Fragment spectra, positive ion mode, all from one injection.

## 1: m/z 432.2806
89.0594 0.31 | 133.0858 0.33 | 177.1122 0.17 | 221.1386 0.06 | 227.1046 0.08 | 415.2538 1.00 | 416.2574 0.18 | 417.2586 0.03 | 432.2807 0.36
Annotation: Likely Nonaethylene glycol, OCCOCCOCCOCCOCCOCCOCCOCCOCCO (C18H38O10, [M+NH4]+). Likely class: Organooxygen compounds. Confidence 0.87. RT = 2.6 min.
Peaks:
  432.2807: C18H42NO10+ precursor
  415.2538: C18H39O10+ (loss of NH3)
  221.1386: C10H21O5+
  177.1122: C8H17O4+
  133.0858: C6H13O3+
  89.0594: C4H9O2+
Candidates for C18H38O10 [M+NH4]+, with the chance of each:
  Nonaethylene glycol, OCCOCCOCCOCCOCCOCCOCCOCCOCCO, p=0.87
  none of these, p=0.13

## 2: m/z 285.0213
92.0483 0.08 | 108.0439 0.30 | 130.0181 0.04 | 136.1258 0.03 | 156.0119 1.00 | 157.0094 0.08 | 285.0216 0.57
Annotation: Likely Sulfachloropyridazine, Nc1ccc(S(=O)(=O)Nc2ccc(Cl)nn2)cc1 (C10H9ClN4O2S, [M+H]+). Likely class: Benzene and substituted derivatives. Confidence 0.88. RT = 2.8 min.
Peaks:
  285.0216: C10H10ClN4O2S+ precursor
  156.0119: C6H6NO2S+ (loss of C4H4ClN3)
  108.0439: C6H6NO+ (loss of C4H4ClN3OS)
Candidates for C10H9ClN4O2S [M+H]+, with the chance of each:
  Sulfachloropyridazine, Nc1ccc(S(=O)(=O)Nc2ccc(Cl)nn2)cc1, p=0.88
  Sulfaclozine, Nc1ccc(S(=O)(=O)Nc2cncc(Cl)n2)cc1, p=0.04
  none of these, p=0.08

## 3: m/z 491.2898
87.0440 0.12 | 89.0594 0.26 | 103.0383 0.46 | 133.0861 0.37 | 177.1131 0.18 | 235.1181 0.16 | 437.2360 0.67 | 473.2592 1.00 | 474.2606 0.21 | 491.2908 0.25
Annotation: Best ion formula, uncertain: C28H44O5P+. This spectrum alone may not be enough to confirm it. RT = 2.8 min

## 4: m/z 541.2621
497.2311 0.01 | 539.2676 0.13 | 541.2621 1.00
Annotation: Best ion formula, uncertain: C22H46KO12+. Another ion of the same compound would help confirm this. RT = 2.8 min

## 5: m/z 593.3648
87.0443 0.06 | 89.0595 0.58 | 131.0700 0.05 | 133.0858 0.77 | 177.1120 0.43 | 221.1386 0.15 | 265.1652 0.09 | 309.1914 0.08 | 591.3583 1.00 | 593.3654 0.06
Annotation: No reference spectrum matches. No formula scored well. Fragments with one fitting formula: 89.0595 C4H9O2+, 87.0443 C4H7O2+. Often a marker: 89.0595 (polyethylene glycol unit); isomers are possible. RT = 3.0 min

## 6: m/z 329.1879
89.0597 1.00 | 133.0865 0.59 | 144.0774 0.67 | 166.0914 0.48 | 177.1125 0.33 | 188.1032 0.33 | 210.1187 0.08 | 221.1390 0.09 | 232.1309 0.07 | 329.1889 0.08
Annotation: Best ion formula, uncertain: C19H25N2O3+. This scan alone may not settle the call. Confidence 0.78. RT = 3.0 min

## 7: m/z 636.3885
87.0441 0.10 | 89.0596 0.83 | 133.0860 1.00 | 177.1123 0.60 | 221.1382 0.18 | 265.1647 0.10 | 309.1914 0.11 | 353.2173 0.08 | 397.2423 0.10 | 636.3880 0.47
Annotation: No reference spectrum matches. No formula scored well. Fragments with one fitting formula: 89.0596 C4H9O2+, 87.0441 C4H7O2+. Often a marker: 89.0596 (polyethylene glycol unit); isomers are possible. RT = 3.0 min

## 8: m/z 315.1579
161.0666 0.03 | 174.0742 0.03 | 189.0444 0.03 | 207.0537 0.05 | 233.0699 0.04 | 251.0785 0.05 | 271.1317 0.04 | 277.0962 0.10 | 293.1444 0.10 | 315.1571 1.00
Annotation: Best ion formula, uncertain: C19H23O4+. This scan alone may not settle the call. RT = 3.0 min

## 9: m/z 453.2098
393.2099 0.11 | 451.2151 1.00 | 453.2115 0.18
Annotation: The ion is C18H38KO10+. Another ion of the same compound would help confirm this. Much of the strong signal is not assigned to this ion. RT = 2.6 min

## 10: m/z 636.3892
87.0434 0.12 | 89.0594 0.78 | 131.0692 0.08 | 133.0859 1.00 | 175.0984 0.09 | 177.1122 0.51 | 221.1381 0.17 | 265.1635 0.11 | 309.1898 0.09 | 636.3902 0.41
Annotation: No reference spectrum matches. No formula scored well. Fragments with one fitting formula: 89.0594 C4H9O2+, 87.0434 C4H7O2+. Often a marker: 89.0594 (polyethylene glycol unit); isomers are possible. RT = 3.1 min

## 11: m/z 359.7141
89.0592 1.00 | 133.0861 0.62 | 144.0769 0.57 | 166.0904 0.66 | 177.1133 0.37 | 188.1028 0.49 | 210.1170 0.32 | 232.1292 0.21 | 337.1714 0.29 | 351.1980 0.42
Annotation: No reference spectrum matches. No formula scored well. Fragments with one fitting formula: 133.0861 C6H13O3+, 89.0592 C4H9O2+. Often a marker: 133.0861 (polyethylene glycol unit), 89.0592 (polyethylene glycol unit); isomers are possible. RT = 3.1 min

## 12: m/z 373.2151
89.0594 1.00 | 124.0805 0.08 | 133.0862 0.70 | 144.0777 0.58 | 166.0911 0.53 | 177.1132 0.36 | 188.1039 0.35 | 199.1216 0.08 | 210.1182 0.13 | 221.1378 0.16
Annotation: Likely magnesium adduct ion: MgC11H33N4O8+. Confidence 0.58. RT = 3.1 min

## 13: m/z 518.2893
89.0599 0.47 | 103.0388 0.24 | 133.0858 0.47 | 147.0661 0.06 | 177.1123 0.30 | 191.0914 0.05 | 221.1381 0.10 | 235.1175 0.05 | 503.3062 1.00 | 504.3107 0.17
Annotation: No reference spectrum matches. No formula scored well. Fragments with one fitting formula: 103.0388 C4H7O3+, 89.0599 C4H9O2+. Often a marker: 89.0599 (polyethylene glycol unit); isomers are possible. RT = 2.8 min

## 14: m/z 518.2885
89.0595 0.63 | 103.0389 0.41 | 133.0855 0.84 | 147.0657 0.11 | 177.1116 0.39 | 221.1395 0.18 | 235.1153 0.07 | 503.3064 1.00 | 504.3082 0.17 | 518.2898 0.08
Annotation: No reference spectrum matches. No formula scored well. Fragments with one fitting formula: 103.0389 C4H7O3+, 89.0595 C4H9O2+. Often a marker: 89.0595 (polyethylene glycol unit); isomers are possible. RT = 2.9 min

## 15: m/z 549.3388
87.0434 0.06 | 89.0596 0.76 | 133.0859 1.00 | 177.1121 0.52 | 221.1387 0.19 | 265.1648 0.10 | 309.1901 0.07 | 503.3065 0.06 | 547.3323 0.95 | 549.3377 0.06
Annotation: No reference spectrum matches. No formula scored well. Fragments with one fitting formula: 89.0596 C4H9O2+, 87.0434 C4H7O2+. Often a marker: 89.0596 (polyethylene glycol unit); isomers are possible. RT = 2.9 min

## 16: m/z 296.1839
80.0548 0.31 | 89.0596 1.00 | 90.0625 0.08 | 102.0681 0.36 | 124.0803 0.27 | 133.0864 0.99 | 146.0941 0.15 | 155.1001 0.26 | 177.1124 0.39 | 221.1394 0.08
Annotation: Best ion formula, uncertain: C16H26NO4+. This scan alone may not settle the call. Confidence 0.71. RT = 3.0 min

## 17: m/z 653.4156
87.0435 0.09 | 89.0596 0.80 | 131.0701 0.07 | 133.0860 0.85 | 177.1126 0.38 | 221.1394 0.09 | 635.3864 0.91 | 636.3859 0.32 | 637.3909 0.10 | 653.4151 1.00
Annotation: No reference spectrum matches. No formula scored well. Fragments with one fitting formula: 89.0596 C4H9O2+, 87.0435 C4H7O2+. Often a marker: 89.0596 (polyethylene glycol unit); isomers are possible. RT = 3.0 min

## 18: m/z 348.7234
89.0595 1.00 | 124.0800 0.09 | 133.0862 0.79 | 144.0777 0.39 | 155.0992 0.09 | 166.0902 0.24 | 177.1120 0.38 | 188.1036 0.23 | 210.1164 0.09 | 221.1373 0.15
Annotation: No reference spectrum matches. No formula scored well. Fragments with one fitting formula: 133.0862 C6H13O3+, 89.0595 C4H9O2+. Often a marker: 133.0862 (polyethylene glycol unit), 89.0595 (polyethylene glycol unit); isomers are possible. RT = 3.1 min

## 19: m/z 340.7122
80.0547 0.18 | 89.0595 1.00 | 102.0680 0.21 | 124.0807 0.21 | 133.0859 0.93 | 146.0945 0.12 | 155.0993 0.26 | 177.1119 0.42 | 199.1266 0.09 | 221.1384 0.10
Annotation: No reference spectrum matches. No formula scored well. Fragments with one fitting formula: 89.0595 C4H9O2+. Often a marker: 89.0595 (polyethylene glycol unit); isomers are possible. RT = 3.1 min

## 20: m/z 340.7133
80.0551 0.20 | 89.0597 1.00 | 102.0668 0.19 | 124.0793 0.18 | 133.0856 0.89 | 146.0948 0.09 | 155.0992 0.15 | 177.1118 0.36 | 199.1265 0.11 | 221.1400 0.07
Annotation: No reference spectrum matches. No formula scored well. Fragments with one fitting formula: 89.0597 C4H9O2+. Often a marker: 89.0597 (polyethylene glycol unit); isomers are possible. RT = 3.1 min

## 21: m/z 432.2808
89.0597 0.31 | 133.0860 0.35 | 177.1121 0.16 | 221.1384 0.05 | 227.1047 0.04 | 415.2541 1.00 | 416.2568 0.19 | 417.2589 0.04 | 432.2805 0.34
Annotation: Likely Nonaethylene glycol, OCCOCCOCCOCCOCCOCCOCCOCCOCCO (C18H38O10, [M+NH4]+). Likely class: Organooxygen compounds. Confidence 0.87. RT = 2.6 min.
Peaks:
  432.2805: C18H42NO10+ precursor
  415.2541: C18H39O10+ (loss of NH3)
  221.1384: C10H21O5+
  177.1121: C8H17O4+
  133.0860: C6H13O3+
  89.0597: C4H9O2+
Candidates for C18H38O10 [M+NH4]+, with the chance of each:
  Nonaethylene glycol, OCCOCCOCCOCCOCCOCCOCCOCCOCCO, p=0.87
  none of these, p=0.13

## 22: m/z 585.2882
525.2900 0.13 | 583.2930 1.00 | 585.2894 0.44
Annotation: Best ion formula, uncertain: C24H50KO13+. This scan alone may not settle the call. Much of the strong signal is not assigned to this ion. RT = 2.9 min

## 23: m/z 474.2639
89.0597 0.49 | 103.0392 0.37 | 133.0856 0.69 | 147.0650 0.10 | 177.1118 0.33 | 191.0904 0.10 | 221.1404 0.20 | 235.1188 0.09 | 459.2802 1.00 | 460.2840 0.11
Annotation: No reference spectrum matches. No formula scored well. Fragments with one fitting formula: 103.0392 C4H7O3+, 89.0597 C4H9O2+. Often a marker: 89.0597 (polyethylene glycol unit); isomers are possible. RT = 2.8 min

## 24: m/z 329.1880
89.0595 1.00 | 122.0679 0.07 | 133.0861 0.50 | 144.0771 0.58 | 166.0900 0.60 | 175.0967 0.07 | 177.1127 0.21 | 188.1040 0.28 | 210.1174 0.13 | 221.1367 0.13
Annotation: Best ion formula, uncertain: C19H25N2O3+. This scan alone may not settle the call. Confidence 0.74. RT = 3.0 min

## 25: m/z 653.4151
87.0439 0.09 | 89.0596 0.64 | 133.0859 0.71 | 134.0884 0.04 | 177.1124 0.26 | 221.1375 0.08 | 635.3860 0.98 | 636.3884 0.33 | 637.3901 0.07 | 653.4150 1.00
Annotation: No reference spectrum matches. No formula scored well. Fragments with one fitting formula: 89.0596 C4H9O2+, 87.0439 C4H7O2+. Often a marker: 89.0596 (polyethylene glycol unit); isomers are possible. RT = 3.0 min

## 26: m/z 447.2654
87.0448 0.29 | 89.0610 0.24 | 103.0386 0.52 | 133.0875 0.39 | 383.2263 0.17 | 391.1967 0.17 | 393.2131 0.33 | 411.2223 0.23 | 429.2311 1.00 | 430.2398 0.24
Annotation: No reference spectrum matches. No formula scored well. Mass differences fit NH3 to 430.2398. Fragments with one fitting formula: 103.0386 C4H7O3+, 87.0448 C4H7O2+. RT = 2.7 min

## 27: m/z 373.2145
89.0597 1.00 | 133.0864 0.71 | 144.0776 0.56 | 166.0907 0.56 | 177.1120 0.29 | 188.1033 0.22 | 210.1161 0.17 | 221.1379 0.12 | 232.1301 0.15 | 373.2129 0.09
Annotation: Likely magnesium adduct ion: MgC11H33N4O8+. Confidence 0.58. RT = 3.2 min

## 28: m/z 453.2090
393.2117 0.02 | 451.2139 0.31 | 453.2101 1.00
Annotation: The ion is C18H38KO10+. Another ion of the same compound would help confirm this. RT = 2.6 min

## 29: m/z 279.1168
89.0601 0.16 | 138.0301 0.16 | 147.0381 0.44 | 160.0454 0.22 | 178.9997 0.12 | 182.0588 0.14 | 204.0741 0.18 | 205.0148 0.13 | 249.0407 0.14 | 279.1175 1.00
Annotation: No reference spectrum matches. No formula scored well. Fragments with one fitting formula: 89.0601 C4H9O2+. Often a marker: 89.0601 (polyethylene glycol unit); isomers are possible. RT = 2.8 min

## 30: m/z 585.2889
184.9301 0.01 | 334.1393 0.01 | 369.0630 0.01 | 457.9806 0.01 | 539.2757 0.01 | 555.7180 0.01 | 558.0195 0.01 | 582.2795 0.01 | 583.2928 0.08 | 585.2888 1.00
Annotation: Best ion formula, uncertain: C24H50KO13+. This scan alone may not settle the call. RT = 2.9 min

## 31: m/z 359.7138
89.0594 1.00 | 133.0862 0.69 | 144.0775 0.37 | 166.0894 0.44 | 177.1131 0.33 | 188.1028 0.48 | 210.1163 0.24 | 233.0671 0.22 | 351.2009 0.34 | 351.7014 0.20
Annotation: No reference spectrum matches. No formula scored well. Fragments with one fitting formula: 133.0862 C6H13O3+, 89.0594 C4H9O2+. Often a marker: 133.0862 (polyethylene glycol unit), 89.0594 (polyethylene glycol unit); isomers are possible. RT = 3.1 min

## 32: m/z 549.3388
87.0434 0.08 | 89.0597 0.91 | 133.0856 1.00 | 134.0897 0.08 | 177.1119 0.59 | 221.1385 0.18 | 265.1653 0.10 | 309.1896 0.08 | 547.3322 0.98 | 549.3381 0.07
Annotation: Best ion formula, uncertain: C24H51O13+. What was isolated is the M+2 isotope of that ion. Confidence 0.53. RT = 2.9 min

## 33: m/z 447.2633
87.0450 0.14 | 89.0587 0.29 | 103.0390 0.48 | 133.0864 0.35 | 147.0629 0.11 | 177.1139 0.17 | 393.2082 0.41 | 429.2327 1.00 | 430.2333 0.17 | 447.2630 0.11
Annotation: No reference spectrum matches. No formula scored well. Fragments with one fitting formula: 133.0864 C6H13O3+, 103.0390 C4H7O3+, 89.0587 C4H9O2+, 87.0450 C4H7O2+. Often a marker: 133.0864 (polyethylene glycol unit), 89.0587 (polyethylene glycol unit); isomers are possible. RT = 2.7 min

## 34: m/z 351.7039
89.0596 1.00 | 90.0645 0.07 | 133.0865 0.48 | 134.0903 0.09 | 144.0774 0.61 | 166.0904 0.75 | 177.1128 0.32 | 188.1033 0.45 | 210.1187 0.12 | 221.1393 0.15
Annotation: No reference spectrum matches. No formula scored well. Fragments with one fitting formula: 133.0865 C6H13O3+, 89.0596 C4H9O2+. Often a marker: 133.0865 (polyethylene glycol unit), 89.0596 (polyethylene glycol unit); isomers are possible. RT = 3.1 min

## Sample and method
Source: Homo sapiens
Instrument: maXis
Study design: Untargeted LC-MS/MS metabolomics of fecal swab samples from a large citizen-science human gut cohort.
Material: feces
Clinical group: healthy
Extract: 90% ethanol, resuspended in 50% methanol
Project: AmericanGut3K dataset
Tags: Fecal
